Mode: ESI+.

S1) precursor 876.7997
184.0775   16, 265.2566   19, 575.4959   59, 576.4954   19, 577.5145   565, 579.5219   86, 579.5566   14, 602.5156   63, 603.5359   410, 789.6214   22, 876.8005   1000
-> Ion formula C55H106NO6+; adduct and structure open. This scan alone may not settle the call. Observed at 16.2 min.

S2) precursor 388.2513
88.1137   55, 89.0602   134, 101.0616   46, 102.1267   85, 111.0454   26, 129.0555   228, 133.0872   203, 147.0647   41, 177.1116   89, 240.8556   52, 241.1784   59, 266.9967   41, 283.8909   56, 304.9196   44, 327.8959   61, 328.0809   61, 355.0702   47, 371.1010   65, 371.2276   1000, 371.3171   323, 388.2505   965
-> Mass differences fit NH3 to 371.2276. Small ions: 129.0555 C6H9O3+, 89.0602 C4H9O2+. Observed at 16.6 min.

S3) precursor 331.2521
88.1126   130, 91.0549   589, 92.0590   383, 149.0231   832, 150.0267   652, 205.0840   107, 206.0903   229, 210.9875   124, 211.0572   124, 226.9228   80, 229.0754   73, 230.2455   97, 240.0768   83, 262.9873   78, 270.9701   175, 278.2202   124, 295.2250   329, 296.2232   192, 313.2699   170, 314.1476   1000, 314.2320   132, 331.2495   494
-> Small ions: 91.0549 C7H7+, 88.1126 C5H14N+. Commonly read as 91.0549 (benzyl or tropylium), though other structures fit. Observed at 17.5 min.

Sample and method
Sample origin: Homo sapiens
Clinical group: metabolic syndrome
Time: visit 1
Material: plasma
Dataset: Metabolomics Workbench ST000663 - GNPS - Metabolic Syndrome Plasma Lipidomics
